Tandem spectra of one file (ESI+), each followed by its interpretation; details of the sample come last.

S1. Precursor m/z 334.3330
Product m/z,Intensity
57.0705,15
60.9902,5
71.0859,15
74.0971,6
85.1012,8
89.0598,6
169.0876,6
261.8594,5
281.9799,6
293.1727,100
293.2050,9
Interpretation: Small ions: 89.0598 C4H9O2+, 85.1012 C6H13+, 74.0971 C4H12N+, 71.0859 C5H11+, 57.0705 C4H9+. Eluted at 9.6 min.

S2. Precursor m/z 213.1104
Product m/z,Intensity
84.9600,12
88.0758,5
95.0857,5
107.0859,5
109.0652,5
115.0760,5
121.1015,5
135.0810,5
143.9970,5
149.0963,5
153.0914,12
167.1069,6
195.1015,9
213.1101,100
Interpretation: Small ions: 149.0963 C10H13O+, 115.0760 C6H11O2+, 95.0857 C7H11+, 88.0758 C4H10NO+. Eluted at 3.8 min.

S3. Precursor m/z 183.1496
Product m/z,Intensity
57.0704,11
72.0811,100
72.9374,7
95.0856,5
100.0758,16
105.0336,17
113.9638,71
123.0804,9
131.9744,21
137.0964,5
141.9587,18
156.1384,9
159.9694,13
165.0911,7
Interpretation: C10H19N2O+; most likely C10H18N2O as [M+H]+. No structure assigned. Much of the strong signal is not assigned to this ion. Eluted at 2.0 min.

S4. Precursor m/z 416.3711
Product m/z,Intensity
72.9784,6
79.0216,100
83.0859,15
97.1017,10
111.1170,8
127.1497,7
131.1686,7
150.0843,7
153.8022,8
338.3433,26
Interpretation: Small ions: 111.1170 C8H15+, 97.1017 C7H13+, 83.0859 C6H11+. Eluted at 10.7 min.

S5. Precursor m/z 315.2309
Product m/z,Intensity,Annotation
81.0702,11,C6H9+
85.0649,25,C5H9O+
95.0857,17,C7H11+
107.0857,14,C8H11+
109.1014,11,C8H13+
119.0855,13,C9H11+ (C12H20O2 lost)
147.1167,11,C11H15+ (C10H16O2 lost)
159.1169,14,C12H15+ (C9H16O2 lost)
167.0859,12,C13H11+ (C8H20O2 lost)
187.1492,11,C14H19+ (C7H12O2 lost)
255.2117,23,C19H27+ (C2H4O2 lost)
273.2224,12,C19H29O+ (C2H2O lost)
297.2229,31,
315.2314,100,C21H31O2+ precursor
Interpretation: Composition C21H31O2+; not identified further. Estimated probability 1.00. Eluted at 7.2 min.
Structure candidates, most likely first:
5beta-pregn-11-ene-3,20-dione, CC(=O)C1CCC2C3CCC4CC(=O)CCC4(C)C3C=CC12C as [M+H]+, p=0.37
5beta-dihydrodeoxycorticosterone, CC12CCC(=O)CC1CCC1C2CCC2(C)C(C(=O)CO)CCC12 as [M+H-H2O]+, p=0.04
not listed, p=0.59

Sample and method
Organism or sample type: Mus musculus
Mass spectrometer: Q Exactive
Preparation in this study: Microflow LC on a Q Exactive.
Study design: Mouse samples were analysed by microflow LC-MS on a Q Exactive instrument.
Method: microflow LC, Q Exactive
Data set: 07192021 samples QE data
